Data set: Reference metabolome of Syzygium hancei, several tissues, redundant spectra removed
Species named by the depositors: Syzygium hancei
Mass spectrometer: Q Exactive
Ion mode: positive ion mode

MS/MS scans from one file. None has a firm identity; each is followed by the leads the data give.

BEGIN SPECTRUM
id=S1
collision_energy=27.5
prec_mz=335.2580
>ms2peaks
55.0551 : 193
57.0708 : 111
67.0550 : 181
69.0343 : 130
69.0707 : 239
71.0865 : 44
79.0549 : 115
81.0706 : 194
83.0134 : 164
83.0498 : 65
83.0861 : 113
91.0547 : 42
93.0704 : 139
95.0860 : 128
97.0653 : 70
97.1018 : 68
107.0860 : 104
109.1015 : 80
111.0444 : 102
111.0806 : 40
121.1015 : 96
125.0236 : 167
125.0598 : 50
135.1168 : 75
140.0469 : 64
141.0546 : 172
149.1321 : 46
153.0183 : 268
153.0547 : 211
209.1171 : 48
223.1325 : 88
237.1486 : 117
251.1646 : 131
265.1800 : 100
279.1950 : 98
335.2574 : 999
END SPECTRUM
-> Ion formula probably C21H35O3+.
Peaks:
- m/z 55.0551 C4H7+
- m/z 57.0708 C4H9+
- m/z 67.0550 C5H7+
- m/z 69.0343 C4H5O+
- m/z 69.0707 C5H9+
- m/z 71.0865 C5H11+
- m/z 79.0549 C6H7+
- m/z 81.0706 C6H9+
- m/z 83.0134 C4H3O2+
- m/z 83.0498 C5H7O+
- m/z 83.0861 C6H11+
- m/z 91.0547 C7H7+
- m/z 93.0704 C7H9+
- m/z 95.0860 C7H11+
- m/z 97.0653 C6H9O+
- m/z 97.1018 C7H13+
- m/z 107.0860 C8H11+
- m/z 109.1015 C8H13+
- m/z 111.0444 C6H7O2+
- m/z 111.0806 C7H11O+
- m/z 121.1015 C9H13+
- m/z 125.0236 C6H5O3+
- m/z 125.0598 C7H9O2+
- m/z 135.1168 C10H15+
- m/z 140.0469 C7H8O3+•
- m/z 141.0546 C7H9O3+
- m/z 149.1321 C11H17+
- m/z 153.0547 C8H9O3+
- m/z 209.1171 C12H17O3+
- m/z 223.1325 C13H19O3+
- m/z 237.1486 C14H21O3+
- m/z 251.1646 C15H23O3+
- m/z 265.1800 C16H25O3+
- m/z 279.1950 C17H27O3+
- m/z 335.2574 C21H35O3+ (precursor)

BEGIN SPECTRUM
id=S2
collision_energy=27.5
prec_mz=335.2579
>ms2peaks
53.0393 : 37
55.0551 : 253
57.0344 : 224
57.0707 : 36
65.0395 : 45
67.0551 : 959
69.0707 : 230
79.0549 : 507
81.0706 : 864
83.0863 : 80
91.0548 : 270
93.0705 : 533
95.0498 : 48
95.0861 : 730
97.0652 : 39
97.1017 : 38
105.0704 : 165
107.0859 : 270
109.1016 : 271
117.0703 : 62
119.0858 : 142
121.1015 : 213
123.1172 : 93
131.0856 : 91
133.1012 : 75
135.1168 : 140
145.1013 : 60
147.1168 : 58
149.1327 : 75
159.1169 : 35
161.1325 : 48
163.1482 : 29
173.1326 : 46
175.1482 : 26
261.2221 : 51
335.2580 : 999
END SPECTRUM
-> A weak lead: MG 18:3, C21H36O4, [M+H-H2O]+.
Peaks:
- m/z 55.0551 C4H7+
- m/z 57.0344 C3H5O+
- m/z 65.0395 C5H5+
- m/z 67.0551 C5H7+
- m/z 69.0707 C5H9+
- m/z 79.0549 C6H7+
- m/z 81.0706 C6H9+
- m/z 83.0863 C6H11+
- m/z 91.0548 C7H7+
- m/z 93.0705 C7H9+
- m/z 95.0498 C6H7O+
- m/z 95.0861 C7H11+
- m/z 97.0652 C6H9O+
- m/z 105.0704 C8H9+
- m/z 107.0859 C8H11+
- m/z 109.1016 C8H13+
- m/z 117.0703 C9H9+
- m/z 119.0858 C9H11+
- m/z 121.1015 C9H13+
- m/z 123.1172 C9H15+
- m/z 131.0856 C10H11+
- m/z 133.1012 C10H13+
- m/z 135.1168 C10H15+
- m/z 145.1013 C11H13+
- m/z 147.1168 C11H15+
- m/z 149.1327 C11H17+
- m/z 161.1325 C12H17+
- m/z 173.1326 C13H17+
- m/z 261.2221 C18H29O+
- m/z 335.2580 C21H35O3+ (precursor)

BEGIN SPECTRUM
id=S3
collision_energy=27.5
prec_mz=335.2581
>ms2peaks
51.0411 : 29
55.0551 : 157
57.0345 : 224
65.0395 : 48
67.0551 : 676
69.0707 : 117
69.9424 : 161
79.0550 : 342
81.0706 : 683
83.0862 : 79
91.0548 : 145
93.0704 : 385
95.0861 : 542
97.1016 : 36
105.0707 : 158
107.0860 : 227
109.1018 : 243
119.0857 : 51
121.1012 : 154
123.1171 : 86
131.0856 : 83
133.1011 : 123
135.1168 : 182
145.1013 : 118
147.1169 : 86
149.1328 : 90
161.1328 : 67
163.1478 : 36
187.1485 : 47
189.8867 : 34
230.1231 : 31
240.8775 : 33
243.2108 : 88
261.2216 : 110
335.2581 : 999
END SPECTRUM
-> A weak lead: MG 18:3, C21H36O4, [M+H-H2O]+.
Peaks:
- m/z 55.0551 C4H7+
- m/z 57.0345 C3H5O+
- m/z 65.0395 C5H5+
- m/z 67.0551 C5H7+
- m/z 69.0707 C5H9+
- m/z 79.0550 C6H7+
- m/z 81.0706 C6H9+
- m/z 83.0862 C6H11+
- m/z 91.0548 C7H7+
- m/z 93.0704 C7H9+
- m/z 95.0861 C7H11+
- m/z 97.1016 C7H13+
- m/z 105.0707 C8H9+
- m/z 107.0860 C8H11+
- m/z 109.1018 C8H13+
- m/z 119.0857 C9H11+
- m/z 121.1012 C9H13+
- m/z 123.1171 C9H15+
- m/z 131.0856 C10H11+
- m/z 133.1011 C10H13+
- m/z 135.1168 C10H15+
- m/z 145.1013 C11H13+
- m/z 147.1169 C11H15+
- m/z 149.1328 C11H17+
- m/z 161.1328 C12H17+
- m/z 163.1478 C12H19+
- m/z 187.1485 C14H19+
- m/z 243.2108 C18H27+
- m/z 261.2216 C18H29O+
- m/z 335.2581 C21H35O3+ (precursor)

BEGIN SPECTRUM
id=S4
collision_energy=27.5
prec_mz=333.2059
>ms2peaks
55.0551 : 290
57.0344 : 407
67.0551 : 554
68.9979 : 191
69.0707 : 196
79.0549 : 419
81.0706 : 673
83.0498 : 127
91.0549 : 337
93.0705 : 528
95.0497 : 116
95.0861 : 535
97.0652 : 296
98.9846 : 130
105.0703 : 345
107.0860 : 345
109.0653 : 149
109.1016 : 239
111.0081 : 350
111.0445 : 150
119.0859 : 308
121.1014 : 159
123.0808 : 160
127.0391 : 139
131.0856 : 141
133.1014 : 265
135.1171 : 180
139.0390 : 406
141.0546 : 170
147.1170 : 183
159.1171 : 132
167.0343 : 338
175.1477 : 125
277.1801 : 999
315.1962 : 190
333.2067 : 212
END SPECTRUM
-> Ion C20H29O4+, likely [M+H]+ of C20H28O4; structure open.
Peaks:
- m/z 55.0551 C4H7+
- m/z 57.0344 C3H5O+
- m/z 67.0551 C5H7+
- m/z 68.9979 C3HO2+
- m/z 69.0707 C5H9+
- m/z 79.0549 C6H7+
- m/z 81.0706 C6H9+
- m/z 83.0498 C5H7O+
- m/z 91.0549 C7H7+
- m/z 93.0705 C7H9+
- m/z 95.0497 C6H7O+
- m/z 95.0861 C7H11+
- m/z 97.0652 C6H9O+
- m/z 105.0703 C8H9+
- m/z 107.0860 C8H11+
- m/z 109.0653 C7H9O+
- m/z 109.1016 C8H13+
- m/z 111.0081 C5H3O3+
- m/z 111.0445 C6H7O2+
- m/z 119.0859 C9H11+
- m/z 121.1014 C9H13+
- m/z 123.0808 C8H11O+
- m/z 127.0391 C6H7O3+
- m/z 131.0856 C10H11+
- m/z 133.1014 C10H13+
- m/z 135.1171 C10H15+
- m/z 139.0390 C7H7O3+
- m/z 141.0546 C7H9O3+
- m/z 147.1170 C11H15+
- m/z 159.1171 C12H15+
- m/z 167.0343 C8H7O4+
- m/z 175.1477 C13H19+
- m/z 277.1801 C17H25O3+
- m/z 315.1962 C20H27O3+
- m/z 333.2067 C20H29O4+ (precursor)

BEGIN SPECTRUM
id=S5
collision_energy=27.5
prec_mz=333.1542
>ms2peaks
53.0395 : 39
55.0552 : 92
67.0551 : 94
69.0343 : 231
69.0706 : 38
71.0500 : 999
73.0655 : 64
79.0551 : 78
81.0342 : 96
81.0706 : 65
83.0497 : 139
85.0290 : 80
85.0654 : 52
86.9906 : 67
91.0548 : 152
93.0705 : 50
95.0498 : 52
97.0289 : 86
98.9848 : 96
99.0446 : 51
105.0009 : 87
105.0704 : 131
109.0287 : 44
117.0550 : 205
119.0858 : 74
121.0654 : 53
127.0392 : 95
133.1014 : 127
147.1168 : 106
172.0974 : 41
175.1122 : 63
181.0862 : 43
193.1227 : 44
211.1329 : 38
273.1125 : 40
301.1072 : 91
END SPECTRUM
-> Ion C15H25O8+, likely [M+H]+ of C15H24O8; structure open.
Peaks:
- m/z 55.0552 C4H7+
- m/z 67.0551 C5H7+
- m/z 69.0343 C4H5O+
- m/z 71.0500 C4H7O+
- m/z 73.0655 C4H9O+
- m/z 79.0551 C6H7+
- m/z 81.0342 C5H5O+
- m/z 81.0706 C6H9+
- m/z 83.0497 C5H7O+
- m/z 85.0290 C4H5O2+
- m/z 85.0654 C5H9O+
- m/z 91.0548 C7H7+
- m/z 93.0705 C7H9+
- m/z 95.0498 C6H7O+
- m/z 97.0289 C5H5O2+
- m/z 99.0446 C5H7O2+
- m/z 105.0704 C8H9+
- m/z 109.0287 C6H5O2+
- m/z 117.0550 C5H9O3+
- m/z 119.0858 C9H11+
- m/z 121.0654 C8H9O+
- m/z 127.0392 C6H7O3+
- m/z 133.1014 C10H13+
- m/z 147.1168 C11H15+
- m/z 175.1122 C12H15O+
- m/z 181.0862 C10H13O3+
- m/z 193.1227 C12H17O2+

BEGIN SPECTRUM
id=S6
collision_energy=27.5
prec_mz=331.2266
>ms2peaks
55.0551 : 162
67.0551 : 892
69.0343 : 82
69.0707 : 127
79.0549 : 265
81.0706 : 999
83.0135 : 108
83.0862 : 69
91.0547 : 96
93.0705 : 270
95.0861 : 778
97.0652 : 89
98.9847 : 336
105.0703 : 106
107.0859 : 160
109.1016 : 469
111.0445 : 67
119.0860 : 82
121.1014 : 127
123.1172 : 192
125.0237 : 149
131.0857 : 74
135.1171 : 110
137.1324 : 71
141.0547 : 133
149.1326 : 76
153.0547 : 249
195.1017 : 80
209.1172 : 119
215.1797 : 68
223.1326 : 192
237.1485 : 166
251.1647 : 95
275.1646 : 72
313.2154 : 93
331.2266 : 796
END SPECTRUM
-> Ion C21H31O3+, likely [M+H]+ of C21H30O3; structure open.
Peaks:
- m/z 55.0551 C4H7+
- m/z 67.0551 C5H7+
- m/z 69.0343 C4H5O+
- m/z 69.0707 C5H9+
- m/z 79.0549 C6H7+
- m/z 81.0706 C6H9+
- m/z 83.0135 C4H3O2+
- m/z 83.0862 C6H11+
- m/z 91.0547 C7H7+
- m/z 93.0705 C7H9+
- m/z 95.0861 C7H11+
- m/z 97.0652 C6H9O+
- m/z 105.0703 C8H9+
- m/z 107.0859 C8H11+
- m/z 109.1016 C8H13+
- m/z 111.0445 C6H7O2+
- m/z 119.0860 C9H11+
- m/z 121.1014 C9H13+
- m/z 123.1172 C9H15+
- m/z 125.0237 C6H5O3+
- m/z 131.0857 C10H11+
- m/z 135.1171 C10H15+
- m/z 137.1324 C10H17+
- m/z 141.0547 C7H9O3+
- m/z 149.1326 C11H17+
- m/z 153.0547 C8H9O3+
- m/z 195.1017 C11H15O3+
- m/z 209.1172 C12H17O3+
- m/z 215.1797 C16H23+
- m/z 223.1326 C13H19O3+
- m/z 237.1485 C14H21O3+
- m/z 251.1647 C15H23O3+
- m/z 275.1646 C17H23O3+
- m/z 331.2266 C21H31O3+ (precursor)

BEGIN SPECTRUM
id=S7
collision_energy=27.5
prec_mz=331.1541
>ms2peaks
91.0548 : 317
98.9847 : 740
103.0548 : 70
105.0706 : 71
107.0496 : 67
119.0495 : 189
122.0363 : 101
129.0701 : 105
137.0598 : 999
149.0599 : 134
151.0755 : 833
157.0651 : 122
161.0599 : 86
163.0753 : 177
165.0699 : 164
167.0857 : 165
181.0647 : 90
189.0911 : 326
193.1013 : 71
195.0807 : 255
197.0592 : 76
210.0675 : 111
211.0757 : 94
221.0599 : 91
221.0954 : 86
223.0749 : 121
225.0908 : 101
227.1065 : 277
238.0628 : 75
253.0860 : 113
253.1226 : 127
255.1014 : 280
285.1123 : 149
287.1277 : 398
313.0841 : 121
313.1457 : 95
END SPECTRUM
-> Ion C19H23O5+, likely [M+H]+ of C19H22O5; structure open.
Peaks:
- m/z 91.0548 C7H7+
- m/z 103.0548 C8H7+
- m/z 105.0706 C8H9+
- m/z 107.0496 C7H7O+
- m/z 119.0495 C8H7O+
- m/z 122.0363 C7H6O2+•
- m/z 129.0701 C10H9+
- m/z 137.0598 C8H9O2+
- m/z 149.0599 C9H9O2+
- m/z 151.0755 C9H11O2+
- m/z 157.0651 C11H9O+
- m/z 161.0599 C10H9O2+
- m/z 163.0753 C10H11O2+
- m/z 165.0699 C13H9+
- m/z 167.0857 C13H11+
- m/z 181.0647 C13H9O+
- m/z 189.0911 C12H13O2+
- m/z 193.1013 C15H13+
- m/z 195.0807 C14H11O+
- m/z 197.0592 C13H9O2+
- m/z 210.0675 C14H10O2+•
- m/z 211.0757 C14H11O2+
- m/z 225.0908 C15H13O2+
- m/z 227.1065 C15H15O2+
- m/z 253.0860 C16H13O3+
- m/z 253.1226 C17H17O2+
- m/z 255.1014 C16H15O3+
- m/z 285.1123 C17H17O4+
- m/z 287.1277 C17H19O4+

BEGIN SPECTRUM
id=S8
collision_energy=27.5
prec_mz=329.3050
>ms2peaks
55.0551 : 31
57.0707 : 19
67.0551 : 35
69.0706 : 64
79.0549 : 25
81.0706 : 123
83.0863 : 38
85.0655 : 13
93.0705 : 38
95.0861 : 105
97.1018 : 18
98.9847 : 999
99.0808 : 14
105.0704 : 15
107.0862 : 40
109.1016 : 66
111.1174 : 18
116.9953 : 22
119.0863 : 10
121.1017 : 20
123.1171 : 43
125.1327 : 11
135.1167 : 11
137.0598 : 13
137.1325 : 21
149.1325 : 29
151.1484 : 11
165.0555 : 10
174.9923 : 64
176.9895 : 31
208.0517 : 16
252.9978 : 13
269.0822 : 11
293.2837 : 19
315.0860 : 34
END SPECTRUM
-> Ion C20H41O3+, likely [M+H]+ of C20H40O3; structure open. Much of the strong signal is not assigned to this ion.

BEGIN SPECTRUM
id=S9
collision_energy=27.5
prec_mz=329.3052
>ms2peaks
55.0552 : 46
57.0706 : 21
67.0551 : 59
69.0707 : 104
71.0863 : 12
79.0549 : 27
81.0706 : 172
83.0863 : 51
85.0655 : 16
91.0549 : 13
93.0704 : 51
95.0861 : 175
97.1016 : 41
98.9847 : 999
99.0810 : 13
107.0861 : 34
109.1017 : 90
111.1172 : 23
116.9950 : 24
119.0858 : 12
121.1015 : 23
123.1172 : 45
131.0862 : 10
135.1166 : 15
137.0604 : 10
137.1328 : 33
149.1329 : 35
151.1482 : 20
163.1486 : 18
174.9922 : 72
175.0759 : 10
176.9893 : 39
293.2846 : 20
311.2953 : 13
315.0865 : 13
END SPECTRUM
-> Ion C20H41O3+, likely [M+H]+ of C20H40O3; structure open. Much of the strong signal is not assigned to this ion.

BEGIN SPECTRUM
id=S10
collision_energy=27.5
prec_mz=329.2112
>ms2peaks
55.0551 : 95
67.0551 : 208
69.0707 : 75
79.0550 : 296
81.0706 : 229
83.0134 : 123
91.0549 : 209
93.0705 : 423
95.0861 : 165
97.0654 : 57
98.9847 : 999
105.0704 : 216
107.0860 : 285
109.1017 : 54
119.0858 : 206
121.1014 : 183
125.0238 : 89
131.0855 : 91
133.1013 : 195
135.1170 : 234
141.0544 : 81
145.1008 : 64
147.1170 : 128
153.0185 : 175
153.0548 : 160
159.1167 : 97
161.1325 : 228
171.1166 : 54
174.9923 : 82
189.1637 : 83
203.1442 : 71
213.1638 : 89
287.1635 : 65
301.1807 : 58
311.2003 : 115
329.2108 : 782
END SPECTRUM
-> Ion formula C21H29O3+; adduct and structure open.
Peaks:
- m/z 55.0551 C4H7+
- m/z 67.0551 C5H7+
- m/z 69.0707 C5H9+
- m/z 79.0550 C6H7+
- m/z 81.0706 C6H9+
- m/z 83.0134 C4H3O2+
- m/z 91.0549 C7H7+
- m/z 93.0705 C7H9+
- m/z 95.0861 C7H11+
- m/z 97.0654 C6H9O+
- m/z 105.0704 C8H9+
- m/z 107.0860 C8H11+
- m/z 109.1017 C8H13+
- m/z 119.0858 C9H11+
- m/z 121.1014 C9H13+
- m/z 125.0238 C6H5O3+
- m/z 131.0855 C10H11+
- m/z 133.1013 C10H13+
- m/z 135.1170 C10H15+
- m/z 141.0544 C7H9O3+
- m/z 145.1008 C11H13+
- m/z 147.1170 C11H15+
- m/z 153.0548 C8H9O3+
- m/z 159.1167 C12H15+
- m/z 161.1325 C12H17+
- m/z 171.1166 C13H15+
- m/z 189.1637 C14H21+
- m/z 203.1442 C14H19O+
- m/z 213.1638 C16H21+
- m/z 301.1807 C19H25O3+
- m/z 311.2003 C21H27O2+
- m/z 329.2108 C21H29O3+ (precursor)

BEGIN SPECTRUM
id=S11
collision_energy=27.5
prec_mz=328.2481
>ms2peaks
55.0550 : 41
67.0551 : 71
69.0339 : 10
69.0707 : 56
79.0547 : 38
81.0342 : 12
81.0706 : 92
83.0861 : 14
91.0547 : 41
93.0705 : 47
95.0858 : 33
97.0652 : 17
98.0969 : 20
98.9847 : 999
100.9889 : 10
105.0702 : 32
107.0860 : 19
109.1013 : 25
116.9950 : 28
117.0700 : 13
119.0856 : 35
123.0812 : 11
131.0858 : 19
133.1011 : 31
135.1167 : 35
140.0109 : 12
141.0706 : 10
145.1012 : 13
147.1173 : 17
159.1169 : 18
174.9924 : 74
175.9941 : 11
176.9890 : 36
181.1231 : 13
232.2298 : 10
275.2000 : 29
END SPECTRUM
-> Ion C18H34NO4+, likely [M+NH4]+ of C18H30O4; structure open. Much of the strong signal is not assigned to this ion.

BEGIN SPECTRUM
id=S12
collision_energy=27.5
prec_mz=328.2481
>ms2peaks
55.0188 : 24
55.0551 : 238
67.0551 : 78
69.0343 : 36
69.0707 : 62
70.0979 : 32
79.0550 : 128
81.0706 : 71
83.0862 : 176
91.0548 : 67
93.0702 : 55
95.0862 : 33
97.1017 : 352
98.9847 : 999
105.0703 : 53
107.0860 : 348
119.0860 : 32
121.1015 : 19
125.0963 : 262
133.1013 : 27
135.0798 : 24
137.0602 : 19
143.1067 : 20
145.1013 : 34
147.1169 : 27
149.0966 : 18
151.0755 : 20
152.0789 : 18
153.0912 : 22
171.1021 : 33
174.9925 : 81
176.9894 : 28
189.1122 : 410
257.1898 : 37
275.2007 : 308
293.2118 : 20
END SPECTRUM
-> Ion formula C18H34NO4+; adduct and structure open.
Peaks:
- m/z 55.0551 C4H7+
- m/z 67.0551 C5H7+
- m/z 69.0707 C5H9+
- m/z 79.0550 C6H7+
- m/z 81.0706 C6H9+
- m/z 83.0862 C6H11+
- m/z 91.0548 C7H7+
- m/z 93.0702 C7H9+
- m/z 97.1017 C7H13+
- m/z 105.0703 C8H9+
- m/z 107.0860 C8H11+
- m/z 125.0963 C8H13O+
- m/z 189.1122 C9H17O4+
- m/z 275.2007 C18H27O2+

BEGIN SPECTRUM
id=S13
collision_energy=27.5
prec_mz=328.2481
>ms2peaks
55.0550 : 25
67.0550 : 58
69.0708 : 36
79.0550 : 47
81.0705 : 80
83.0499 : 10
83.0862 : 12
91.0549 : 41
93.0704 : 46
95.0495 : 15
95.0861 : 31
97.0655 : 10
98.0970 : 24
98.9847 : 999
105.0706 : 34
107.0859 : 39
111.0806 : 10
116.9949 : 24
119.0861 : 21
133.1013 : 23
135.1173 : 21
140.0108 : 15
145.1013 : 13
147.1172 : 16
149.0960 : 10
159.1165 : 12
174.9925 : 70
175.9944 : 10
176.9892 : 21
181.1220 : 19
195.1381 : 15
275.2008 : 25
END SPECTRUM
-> Ion C18H34NO4+, likely [M+NH4]+ of C18H30O4; structure open. Much of the strong signal is not assigned to this ion.

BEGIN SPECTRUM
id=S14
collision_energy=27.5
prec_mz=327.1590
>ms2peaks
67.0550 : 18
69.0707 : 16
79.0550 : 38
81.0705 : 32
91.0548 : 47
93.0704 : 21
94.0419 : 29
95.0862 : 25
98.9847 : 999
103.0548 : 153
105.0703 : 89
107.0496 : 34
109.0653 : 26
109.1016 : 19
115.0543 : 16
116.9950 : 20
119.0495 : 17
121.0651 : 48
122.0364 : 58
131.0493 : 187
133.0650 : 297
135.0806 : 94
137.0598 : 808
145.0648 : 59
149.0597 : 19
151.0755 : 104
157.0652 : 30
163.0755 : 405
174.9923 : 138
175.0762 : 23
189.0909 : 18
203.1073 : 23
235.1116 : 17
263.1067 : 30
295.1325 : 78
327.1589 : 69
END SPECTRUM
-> Ion formula C20H23O4+; adduct and structure open.
Structure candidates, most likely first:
- Secoisolariciresinol, COc1cc(CC(CO)C(CO)Cc2ccc(O)c(OC)c2)ccc1O as [M+H-2H2O]+: 0.30
- CC=Cc1cc(OC)c2c(c1)C(C)C(c1ccc(O)c(OC)c1)O2 as [M+H]+: 0.05
- none of these: 0.65
Peaks:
- m/z 91.0548 C7H7+
- m/z 103.0548 C8H7+
- m/z 105.0703 C8H9+
- m/z 121.0651 C8H9O+
- m/z 131.0493 C9H7O+
- m/z 133.0650 C9H9O+
- m/z 135.0806 C9H11O+
- m/z 137.0598 C8H9O2+
- m/z 145.0648 C10H9O+
- m/z 151.0755 C9H11O2+
- m/z 163.0755 C10H11O2+
- m/z 295.1325 C19H19O3+
- m/z 327.1589 C20H23O4+ (precursor)

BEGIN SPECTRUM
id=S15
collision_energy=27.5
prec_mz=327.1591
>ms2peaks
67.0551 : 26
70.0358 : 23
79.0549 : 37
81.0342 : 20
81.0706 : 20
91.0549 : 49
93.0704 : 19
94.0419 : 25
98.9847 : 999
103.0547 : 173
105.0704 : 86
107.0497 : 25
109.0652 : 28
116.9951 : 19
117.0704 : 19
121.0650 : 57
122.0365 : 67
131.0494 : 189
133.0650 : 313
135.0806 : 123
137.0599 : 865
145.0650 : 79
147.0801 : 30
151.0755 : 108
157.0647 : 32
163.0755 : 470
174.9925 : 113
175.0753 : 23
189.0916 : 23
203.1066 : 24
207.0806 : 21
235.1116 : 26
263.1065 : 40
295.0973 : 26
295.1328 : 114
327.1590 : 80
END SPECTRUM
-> Ion formula C20H23O4+; adduct and structure open.
Structure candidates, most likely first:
- Secoisolariciresinol, COc1cc(CC(CO)C(CO)Cc2ccc(O)c(OC)c2)ccc1O as [M+H-2H2O]+: 0.30
- CC=Cc1cc(OC)c2c(c1)C(C)C(c1ccc(O)c(OC)c1)O2 as [M+H]+: 0.05
- none of these: 0.65
Peaks:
- m/z 91.0549 C7H7+
- m/z 103.0547 C8H7+
- m/z 105.0704 C8H9+
- m/z 121.0650 C8H9O+
- m/z 131.0494 C9H7O+
- m/z 133.0650 C9H9O+
- m/z 135.0806 C9H11O+
- m/z 137.0599 C8H9O2+
- m/z 145.0650 C10H9O+
- m/z 151.0755 C9H11O2+
- m/z 163.0755 C10H11O2+
- m/z 263.1065 C18H15O2+
- m/z 295.1328 C19H19O3+
- m/z 327.1590 C20H23O4+ (precursor)

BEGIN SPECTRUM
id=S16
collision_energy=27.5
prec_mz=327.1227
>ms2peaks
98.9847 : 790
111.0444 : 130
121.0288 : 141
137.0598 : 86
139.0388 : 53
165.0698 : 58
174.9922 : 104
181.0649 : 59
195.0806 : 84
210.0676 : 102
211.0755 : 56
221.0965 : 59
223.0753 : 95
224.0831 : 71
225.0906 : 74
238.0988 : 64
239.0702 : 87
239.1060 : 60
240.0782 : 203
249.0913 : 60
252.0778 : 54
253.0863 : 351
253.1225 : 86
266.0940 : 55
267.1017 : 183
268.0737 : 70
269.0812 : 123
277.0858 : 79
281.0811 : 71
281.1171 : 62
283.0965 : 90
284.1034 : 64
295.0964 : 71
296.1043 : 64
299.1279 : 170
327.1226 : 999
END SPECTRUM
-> Ion formula C19H19O5+; adduct and structure open.
Peaks:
- m/z 111.0444 C6H7O2+
- m/z 121.0288 C7H5O2+
- m/z 137.0598 C8H9O2+
- m/z 139.0388 C7H7O3+
- m/z 165.0698 C13H9+
- m/z 181.0649 C13H9O+
- m/z 195.0806 C14H11O+
- m/z 210.0676 C14H10O2+•
- m/z 211.0755 C14H11O2+
- m/z 221.0965 C16H13O+
- m/z 223.0753 C15H11O2+
- m/z 225.0906 C15H13O2+
- m/z 239.0702 C15H11O3+
- m/z 240.0782 C15H12O3+•
- m/z 249.0913 C17H13O2+
- m/z 253.0863 C16H13O3+
- m/z 253.1225 C17H17O2+
- m/z 267.1017 C17H15O3+
- m/z 269.0812 C16H13O4+
- m/z 277.0858 C18H13O3+
- m/z 281.0811 C17H13O4+
- m/z 281.1171 C18H17O3+
- m/z 283.0965 C17H15O4+
- m/z 295.0964 C18H15O4+
- m/z 299.1279 C18H19O4+
- m/z 327.1226 C19H19O5+ (precursor)
